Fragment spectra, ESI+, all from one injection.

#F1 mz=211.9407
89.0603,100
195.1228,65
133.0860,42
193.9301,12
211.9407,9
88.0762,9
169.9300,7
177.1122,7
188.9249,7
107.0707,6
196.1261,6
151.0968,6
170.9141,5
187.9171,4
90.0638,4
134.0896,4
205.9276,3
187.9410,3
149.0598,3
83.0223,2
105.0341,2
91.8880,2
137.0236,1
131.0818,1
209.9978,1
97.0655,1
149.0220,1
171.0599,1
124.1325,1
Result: Precursor loses H2O to 193.9301. No confident formula. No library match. Retention time: 32 s.

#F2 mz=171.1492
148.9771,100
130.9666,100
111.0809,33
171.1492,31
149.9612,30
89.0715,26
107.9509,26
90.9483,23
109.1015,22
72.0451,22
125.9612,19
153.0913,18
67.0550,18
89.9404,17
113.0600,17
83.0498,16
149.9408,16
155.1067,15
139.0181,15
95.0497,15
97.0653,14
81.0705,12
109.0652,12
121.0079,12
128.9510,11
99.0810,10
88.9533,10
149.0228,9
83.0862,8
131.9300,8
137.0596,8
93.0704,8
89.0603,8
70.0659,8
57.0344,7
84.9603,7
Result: Best ion formula, uncertain: C9H19N2O+. Much of the strong signal is not assigned to this ion. Retention time: 33 s.

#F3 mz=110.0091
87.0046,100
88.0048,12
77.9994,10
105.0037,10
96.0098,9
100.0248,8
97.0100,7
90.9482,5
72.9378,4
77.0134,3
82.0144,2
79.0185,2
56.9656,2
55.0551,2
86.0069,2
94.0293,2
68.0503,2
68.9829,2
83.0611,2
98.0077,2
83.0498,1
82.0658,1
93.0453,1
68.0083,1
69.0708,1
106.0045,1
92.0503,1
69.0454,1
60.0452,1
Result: Probably not a sample metabolite as such: magnesium adduct ion, MgC3H4NO2+. Confidence 0.94. Retention time: 33 s.

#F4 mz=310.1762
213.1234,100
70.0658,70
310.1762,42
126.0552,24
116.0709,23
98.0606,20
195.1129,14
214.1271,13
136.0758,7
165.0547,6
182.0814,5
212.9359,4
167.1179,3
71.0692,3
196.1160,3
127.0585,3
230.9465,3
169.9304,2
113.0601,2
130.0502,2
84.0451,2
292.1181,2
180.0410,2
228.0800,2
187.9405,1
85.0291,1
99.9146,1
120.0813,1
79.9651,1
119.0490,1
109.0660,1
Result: Likely Pro-Pro-Pro, O=C(O)C1CCCN1C(=O)C1CCCN1C(=O)C1CCCN1 or a close isomer (C15H23N3O4, [M+H]+). Likely class: Polypeptides. Confidence 0.77. Retention time: 35 s.
Structure candidates for C15H23N3O4 [M+H]+, most likely first: Pro-Pro-Pro, O=C(O)C1CCCN1C(=O)C1CCCN1C(=O)C1CCCN1, p=0.77; none of these, p=0.23
Peak formulas, by exact mass: 70.0658 C4H8N+; 98.0606 C5H8NO+; 116.0709 C5H10NO2+; 126.0552 C6H8NO2+; 136.0758 C8H10NO+; 165.0547 C9H9O3+; 182.0814 C9H12NO3+; 195.1129 C10H15N2O2+; 213.1234 C10H17N2O3+; 310.1762 C15H24N3O4+ (precursor)

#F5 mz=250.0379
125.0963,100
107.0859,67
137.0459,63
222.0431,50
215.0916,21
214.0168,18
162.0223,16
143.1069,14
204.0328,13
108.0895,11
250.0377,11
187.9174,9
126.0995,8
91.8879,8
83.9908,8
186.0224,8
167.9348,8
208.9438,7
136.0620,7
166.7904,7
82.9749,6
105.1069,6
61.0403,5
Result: Best ion formula, uncertain: C8H12NO6S+. Another ion of the same compound would help confirm this. Confidence 0.87. Retention time: 36 s.
Peak formulas, by exact mass: 83.9908 C3H2NS+; 107.0859 C8H11+; 137.0459 C4H9O5+; 162.0223 C5H8NO3S+; 186.0224 C7H8NO3S+; 204.0328 C7H10NO4S+; 214.0168 C8H8NO4S+; 222.0431 C7H12NO5S+; 250.0377 C8H12NO6S+ (precursor)

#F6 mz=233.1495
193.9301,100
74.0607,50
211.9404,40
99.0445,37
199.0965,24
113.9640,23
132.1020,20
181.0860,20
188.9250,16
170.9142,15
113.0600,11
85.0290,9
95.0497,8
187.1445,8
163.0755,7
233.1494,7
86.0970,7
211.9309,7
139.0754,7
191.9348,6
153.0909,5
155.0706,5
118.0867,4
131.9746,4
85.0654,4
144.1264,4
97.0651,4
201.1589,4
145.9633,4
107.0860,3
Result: C10H21N2O4+; most likely C10H20N2O4 as [M+H]+. No structure assigned. Much of the strong signal is not assigned to this ion. Retention time: 38 s.

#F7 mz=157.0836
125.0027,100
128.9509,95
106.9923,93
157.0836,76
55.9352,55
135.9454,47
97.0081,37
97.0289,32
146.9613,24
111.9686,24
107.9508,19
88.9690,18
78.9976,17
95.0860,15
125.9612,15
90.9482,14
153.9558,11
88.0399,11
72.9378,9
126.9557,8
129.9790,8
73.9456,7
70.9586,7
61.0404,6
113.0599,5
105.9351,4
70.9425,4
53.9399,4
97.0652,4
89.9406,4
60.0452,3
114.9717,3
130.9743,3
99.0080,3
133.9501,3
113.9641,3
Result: Best ion formula, uncertain: C6H14NaO3+. Another ion of the same compound would help confirm this. Much of the strong signal is not assigned to this ion. Retention time: 39 s.

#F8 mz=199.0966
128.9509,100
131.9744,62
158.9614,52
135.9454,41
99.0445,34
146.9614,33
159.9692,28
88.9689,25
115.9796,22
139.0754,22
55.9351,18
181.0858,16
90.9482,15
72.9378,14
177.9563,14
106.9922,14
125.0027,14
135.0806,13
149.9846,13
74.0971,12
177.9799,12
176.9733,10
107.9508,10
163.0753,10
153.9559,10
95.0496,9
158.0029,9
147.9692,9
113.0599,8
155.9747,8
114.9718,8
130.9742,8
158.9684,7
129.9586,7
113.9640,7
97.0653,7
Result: Composition C10H15O4+; not identified further. A better scan would help confirm this. Much of the strong signal is not assigned to this ion. Retention time: 39 s.

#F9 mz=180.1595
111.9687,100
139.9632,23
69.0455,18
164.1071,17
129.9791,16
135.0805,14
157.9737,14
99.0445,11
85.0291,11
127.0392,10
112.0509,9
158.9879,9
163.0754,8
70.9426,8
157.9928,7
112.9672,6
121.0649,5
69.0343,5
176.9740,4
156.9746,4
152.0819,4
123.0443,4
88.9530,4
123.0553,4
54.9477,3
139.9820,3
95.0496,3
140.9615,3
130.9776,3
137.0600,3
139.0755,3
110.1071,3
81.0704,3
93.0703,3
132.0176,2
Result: Likely inorganic or metal-containing ion. A better scan would help confirm this. Confidence 0.78. Retention time: 40 s.

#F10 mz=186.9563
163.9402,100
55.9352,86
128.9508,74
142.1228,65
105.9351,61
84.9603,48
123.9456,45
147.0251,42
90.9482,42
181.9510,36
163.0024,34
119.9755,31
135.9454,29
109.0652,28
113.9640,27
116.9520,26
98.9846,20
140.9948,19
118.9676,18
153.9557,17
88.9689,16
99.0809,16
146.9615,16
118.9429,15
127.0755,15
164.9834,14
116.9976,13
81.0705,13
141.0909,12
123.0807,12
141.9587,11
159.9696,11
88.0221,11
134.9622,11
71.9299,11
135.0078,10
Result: Likely inorganic or metal-containing ion. Confidence 0.80. Retention time: 40 s.

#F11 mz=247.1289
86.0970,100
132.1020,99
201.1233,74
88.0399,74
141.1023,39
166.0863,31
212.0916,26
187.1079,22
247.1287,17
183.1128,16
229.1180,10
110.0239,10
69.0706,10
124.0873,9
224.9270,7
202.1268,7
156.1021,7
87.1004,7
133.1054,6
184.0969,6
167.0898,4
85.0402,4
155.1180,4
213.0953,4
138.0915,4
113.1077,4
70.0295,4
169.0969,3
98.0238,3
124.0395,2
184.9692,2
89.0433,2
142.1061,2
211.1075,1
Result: C10H19N2O5+; most likely C10H18N2O5 as [M+H]+. No structure assigned. Likely class: Carboxylic acids and derivatives. Confidence 0.98. Retention time: 40 s.
Structure candidates for C10H18N2O5 [M+H]+, most likely first: aspartylleucine, CC(C)CC(NC(=O)C(N)CC(=O)O)C(=O)O, p=0.30; Asp-Ile, CCC(C)C(NC(=O)C(N)CC(=O)O)C(=O)O, p=0.23; none of these, p=0.47
Peak formulas, by exact mass: 69.0706 C5H9+; 85.0402 C3H5N2O+; 86.0970 C5H12N+; 88.0399 C3H6NO2+; 110.0239 C5H4NO2+; 132.1020 C6H14NO2+; 141.1023 C7H13N2O+; 156.1021 C8H14NO2+; 166.0863 C9H12NO2+; 183.1128 C9H15N2O2+; 184.0969 C9H14NO3+; 187.1079 C8H15N2O3+; 201.1233 C9H17N2O3+; 212.0916 C10H14NO4+; 247.1287 C10H19N2O5+ (precursor)

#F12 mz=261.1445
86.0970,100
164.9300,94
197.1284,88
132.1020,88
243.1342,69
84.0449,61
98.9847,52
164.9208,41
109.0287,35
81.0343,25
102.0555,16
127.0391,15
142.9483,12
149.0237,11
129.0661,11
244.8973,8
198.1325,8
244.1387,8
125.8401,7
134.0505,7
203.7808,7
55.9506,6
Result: [M+H]+ of C11H20N2O5; a weak lead is Glu-Leu, CC(C)CC(NC(=O)C(N)CCC(=O)O)C(=O)O or something close to it. Confidence 0.52. Retention time: 40 s.
Structure candidates for C11H20N2O5 [M+H]+, most likely first: Glu-Leu, CC(C)CC(NC(=O)C(N)CCC(=O)O)C(=O)O, p=0.41; none of these, p=0.59
Peak formulas, by exact mass: 81.0343 C5H5O+; 84.0449 C4H6NO+; 86.0970 C5H12N+; 102.0555 C4H8NO2+; 109.0287 C6H5O2+; 127.0391 C6H7O3+; 129.0661 C5H9N2O2+; 132.1020 C6H14NO2+; 197.1284 C10H17N2O2+; 243.1342 C11H19N2O4+

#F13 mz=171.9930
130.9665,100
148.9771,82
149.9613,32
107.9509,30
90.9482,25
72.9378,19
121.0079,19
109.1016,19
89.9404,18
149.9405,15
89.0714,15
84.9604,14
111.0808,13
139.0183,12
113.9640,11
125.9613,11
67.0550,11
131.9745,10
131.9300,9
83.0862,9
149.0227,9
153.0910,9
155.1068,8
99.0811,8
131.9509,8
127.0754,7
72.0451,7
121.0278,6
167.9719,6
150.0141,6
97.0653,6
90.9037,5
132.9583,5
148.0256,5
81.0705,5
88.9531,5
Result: Likely inorganic or metal-containing ion. Confidence 0.80. Retention time: 41 s.

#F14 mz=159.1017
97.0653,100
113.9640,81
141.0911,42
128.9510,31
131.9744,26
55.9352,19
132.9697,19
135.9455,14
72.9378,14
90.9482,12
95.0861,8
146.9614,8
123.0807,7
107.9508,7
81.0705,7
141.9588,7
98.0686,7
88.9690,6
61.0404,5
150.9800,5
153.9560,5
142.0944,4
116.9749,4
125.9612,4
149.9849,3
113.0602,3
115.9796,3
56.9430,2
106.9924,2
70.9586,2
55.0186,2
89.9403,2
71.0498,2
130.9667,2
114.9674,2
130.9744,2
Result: C8H15O3+; most likely C8H14O3 as [M+H]+. No structure assigned. Much of the strong signal is not assigned to this ion. Retention time: 42 s.

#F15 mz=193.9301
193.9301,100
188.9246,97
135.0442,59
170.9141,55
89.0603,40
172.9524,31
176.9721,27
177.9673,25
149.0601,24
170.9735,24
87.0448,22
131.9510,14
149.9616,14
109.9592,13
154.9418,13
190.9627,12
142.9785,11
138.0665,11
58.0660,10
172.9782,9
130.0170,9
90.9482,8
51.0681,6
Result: Likely inorganic or metal-containing ion. Confidence 0.80. Retention time: 44 s.

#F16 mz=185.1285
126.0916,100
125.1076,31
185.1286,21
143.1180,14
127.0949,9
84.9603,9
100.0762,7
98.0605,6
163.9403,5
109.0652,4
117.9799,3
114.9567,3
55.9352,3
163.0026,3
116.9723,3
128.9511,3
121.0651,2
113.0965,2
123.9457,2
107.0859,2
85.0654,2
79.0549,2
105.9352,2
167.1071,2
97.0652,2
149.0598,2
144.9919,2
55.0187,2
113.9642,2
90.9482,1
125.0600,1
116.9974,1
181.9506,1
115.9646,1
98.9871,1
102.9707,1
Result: [M+H]+ of C9H16N2O2; best candidate, uncertain: N-[3-(2-oxopyrrolidin-1-yl)propyl]acetamide, CC(=O)NCCCN1CCCC1=O. Confidence 0.50. Retention time: 44 s.
Structure candidates for C9H16N2O2 [M+H]+, most likely first: N-[3-(2-oxopyrrolidin-1-yl)propyl]acetamide, CC(=O)NCCCN1CCCC1=O, p=0.50; none of these, p=0.50
Peak formulas, by exact mass: 98.0605 C5H8NO+; 100.0762 C5H10NO+; 125.1076 C7H13N2+; 126.0916 C7H12NO+; 143.1180 C7H15N2O+; 185.1286 C9H17N2O2+ (precursor)

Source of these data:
Organism listed for the study: Homo sapiens
Acquired on: Q Exactive
Study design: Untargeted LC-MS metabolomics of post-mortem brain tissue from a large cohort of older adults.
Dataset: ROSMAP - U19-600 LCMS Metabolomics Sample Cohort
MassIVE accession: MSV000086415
